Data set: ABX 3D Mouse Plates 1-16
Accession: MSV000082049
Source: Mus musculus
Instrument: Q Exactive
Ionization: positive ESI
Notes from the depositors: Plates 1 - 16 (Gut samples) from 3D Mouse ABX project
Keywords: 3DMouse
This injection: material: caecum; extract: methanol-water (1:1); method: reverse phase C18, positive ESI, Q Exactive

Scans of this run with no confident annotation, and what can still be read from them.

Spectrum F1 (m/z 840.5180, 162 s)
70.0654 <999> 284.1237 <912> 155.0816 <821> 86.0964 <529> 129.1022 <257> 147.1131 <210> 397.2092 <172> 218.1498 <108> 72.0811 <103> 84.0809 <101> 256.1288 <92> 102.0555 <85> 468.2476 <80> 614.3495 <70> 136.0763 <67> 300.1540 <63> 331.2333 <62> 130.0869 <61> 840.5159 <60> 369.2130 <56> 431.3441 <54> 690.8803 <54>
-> Ion C39H70N9O11+, likely [M+H]+ of C39H69N9O11; structure open.
Assigned peaks: m/z 840.5159 C39H70N9O11+ (precursor); m/z 431.3441 C19H43N8O3+; m/z 331.2333 C15H31N4O4+; m/z 284.1237 C12H18N3O5+; m/z 256.1288 C11H18N3O4+; m/z 218.1498 C9H20N3O3+; m/z 155.0816 C7H11N2O2+; m/z 147.1131 C6H15N2O2+; m/z 136.0763 C8H10NO+; m/z 130.0869 C6H12NO2+; m/z 129.1022 C6H13N2O+; m/z 102.0555 C4H8NO2+; m/z 86.0964 C5H12N+; m/z 84.0809 C5H10N+; m/z 72.0811 C4H10N+; m/z 70.0654 C4H8N+

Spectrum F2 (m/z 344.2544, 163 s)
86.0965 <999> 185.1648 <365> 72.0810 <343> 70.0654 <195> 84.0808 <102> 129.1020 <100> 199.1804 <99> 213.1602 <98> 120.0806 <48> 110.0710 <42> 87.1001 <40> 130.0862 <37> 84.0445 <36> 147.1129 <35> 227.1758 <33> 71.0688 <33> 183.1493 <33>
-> Tentatively Val-Leu-Ile, CCC(C)C(NC(=O)C(CC(C)C)NC(=O)C(N)C(C)C)C(=O)O or a related isomer (C17H33N3O4, [M+H]+). Likely class: Polypeptides.
Assigned peaks: m/z 213.1602 C11H21N2O2+; m/z 199.1804 C11H23N2O+; m/z 185.1648 C10H21N2O+; m/z 129.1020 C6H13N2O+; m/z 120.0806 C8H10N+; m/z 110.0710 C5H8N3+; m/z 86.0965 C5H12N+; m/z 84.0808 C5H10N+; m/z 72.0810 C4H10N+; m/z 70.0654 C4H8N+
Possible structures for C17H33N3O4 [M+H]+ (probability): Val-Ile-Ile, CCC(C)C(NC(=O)C(NC(=O)C(N)C(C)C)C(C)CC)C(=O)O: 6%; Val-Ile-Leu, CCC(C)C(NC(=O)C(N)C(C)C)C(=O)NC(CC(C)C)C(=O)O: 4%; Val-Leu-Ile, CCC(C)C(NC(=O)C(CC(C)C)NC(=O)C(N)C(C)C)C(=O)O: 3%; something else: 87%

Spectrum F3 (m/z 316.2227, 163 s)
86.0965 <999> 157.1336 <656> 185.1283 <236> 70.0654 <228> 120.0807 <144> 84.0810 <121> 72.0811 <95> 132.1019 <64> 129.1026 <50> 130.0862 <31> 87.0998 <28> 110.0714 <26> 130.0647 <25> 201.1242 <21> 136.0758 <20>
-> Tentatively Ala-Leu-Ile, CCC(C)C(NC(=O)C(CC(C)C)NC(=O)C(C)N)C(=O)O or a related isomer (C15H29N3O4, [M+H]+).
Assigned peaks: m/z 185.1283 C9H17N2O2+; m/z 157.1336 C8H17N2O+; m/z 132.1019 C6H14NO2+; m/z 129.1026 C6H13N2O+; m/z 120.0807 C8H10N+; m/z 86.0965 C5H12N+; m/z 84.0810 C5H10N+; m/z 72.0811 C4H10N+; m/z 70.0654 C4H8N+

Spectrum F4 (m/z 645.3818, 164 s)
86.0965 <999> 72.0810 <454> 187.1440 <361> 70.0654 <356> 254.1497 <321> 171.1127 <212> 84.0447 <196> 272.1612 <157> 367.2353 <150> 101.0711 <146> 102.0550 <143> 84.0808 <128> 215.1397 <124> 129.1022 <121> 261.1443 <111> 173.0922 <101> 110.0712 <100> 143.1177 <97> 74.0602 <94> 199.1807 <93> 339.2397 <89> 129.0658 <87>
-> Ion C29H53N6O10+, likely [M+H]+ of C29H52N6O10; structure open.
Assigned peaks: m/z 339.2397 C17H31N4O3+; m/z 272.1612 C12H22N3O4+; m/z 261.1443 C11H21N2O5+; m/z 254.1497 C12H20N3O3+; m/z 215.1397 C10H19N2O3+; m/z 199.1807 C11H23N2O+; m/z 187.1440 C9H19N2O2+; m/z 173.0922 C7H13N2O3+; m/z 171.1127 C8H15N2O2+; m/z 143.1177 C7H15N2O+; m/z 129.1022 C6H13N2O+; m/z 129.0658 C5H9N2O2+; m/z 110.0712 C5H8N3+; m/z 102.0550 C4H8NO2+; m/z 101.0711 C4H9N2O+; m/z 86.0965 C5H12N+; m/z 84.0808 C5H10N+; m/z 84.0447 C4H6NO+; m/z 74.0602 C3H8NO+; m/z 72.0810 C4H10N+; m/z 70.0654 C4H8N+

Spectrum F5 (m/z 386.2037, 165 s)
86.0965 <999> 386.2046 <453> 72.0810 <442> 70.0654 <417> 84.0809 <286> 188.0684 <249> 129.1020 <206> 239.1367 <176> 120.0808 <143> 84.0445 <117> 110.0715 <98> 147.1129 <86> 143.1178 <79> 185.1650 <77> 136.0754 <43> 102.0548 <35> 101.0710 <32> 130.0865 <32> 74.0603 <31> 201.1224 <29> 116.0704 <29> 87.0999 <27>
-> Ion C19H29N3NaO4+, likely [M+Na]+ of C19H29N3O4; structure open.
Assigned peaks: m/z 386.2046 C19H29N3NaO4+ (precursor); m/z 239.1367 C10H20N2NaO3+; m/z 188.0684 C9H11NNaO2+; m/z 185.1650 C10H21N2O+; m/z 147.1129 C6H15N2O2+; m/z 143.1178 C7H15N2O+; m/z 136.0754 C8H10NO+; m/z 129.1020 C6H13N2O+; m/z 120.0808 C8H10N+; m/z 110.0715 C5H8N3+; m/z 86.0965 C5H12N+; m/z 84.0809 C5H10N+; m/z 84.0445 C4H6NO+; m/z 72.0810 C4H10N+; m/z 70.0654 C4H8N+
Possible structures for C19H29N3O4 [M+Na]+ (probability): Val-Val-Phe, CC(C)C(N)C(=O)NC(C(=O)NC(Cc1ccccc1)C(=O)O)C(C)C: 48%; something else: 52%

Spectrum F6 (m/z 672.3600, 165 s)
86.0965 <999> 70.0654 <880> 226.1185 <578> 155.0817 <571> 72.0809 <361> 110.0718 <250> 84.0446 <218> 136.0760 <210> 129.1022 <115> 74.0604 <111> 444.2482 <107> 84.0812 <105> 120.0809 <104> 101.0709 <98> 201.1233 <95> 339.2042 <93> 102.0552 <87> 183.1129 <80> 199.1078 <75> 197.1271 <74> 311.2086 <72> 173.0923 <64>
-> Small ions: 173.0923 C7H13N2O3+, 155.0817 C7H11N2O2+, 136.0760 C8H10NO+, 129.1022 C6H13N2O+, 120.0809 C8H10N+, 102.0552 C4H8NO2+, 101.0709 C4H9N2O+, 86.0965 C5H12N+, 84.0812 C5H10N+, 84.0446 C4H6NO+, 74.0604 C3H8NO+, 72.0809 C4H10N+, 70.0654 C4H8N+.

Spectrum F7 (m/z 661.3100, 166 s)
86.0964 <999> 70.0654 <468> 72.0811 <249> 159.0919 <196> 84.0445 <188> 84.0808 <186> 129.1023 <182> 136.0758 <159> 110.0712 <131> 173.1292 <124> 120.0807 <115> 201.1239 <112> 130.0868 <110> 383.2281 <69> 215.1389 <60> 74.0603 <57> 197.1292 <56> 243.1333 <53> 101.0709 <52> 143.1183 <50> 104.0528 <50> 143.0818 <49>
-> Small ions: 159.0919 C10H11N2+, 143.1183 C7H15N2O+, 136.0758 C8H10NO+, 130.0868 C6H12NO2+, 129.1023 C6H13N2O+, 120.0807 C8H10N+, 110.0712 C5H8N3+, 101.0709 C4H9N2O+, 86.0964 C5H12N+, 84.0808 C5H10N+, 84.0445 C4H6NO+, 74.0603 C3H8NO+, 72.0811 C4H10N+, 70.0654 C4H8N+.

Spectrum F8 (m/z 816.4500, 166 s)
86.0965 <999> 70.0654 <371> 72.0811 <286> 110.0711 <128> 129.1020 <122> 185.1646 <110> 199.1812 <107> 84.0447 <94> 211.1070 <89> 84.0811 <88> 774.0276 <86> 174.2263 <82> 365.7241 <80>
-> Small ions: 129.1020 C6H13N2O+, 110.0711 C5H8N3+, 86.0965 C5H12N+, 84.0811 C5H10N+, 84.0447 C4H6NO+, 72.0811 C4H10N+, 70.0654 C4H8N+.
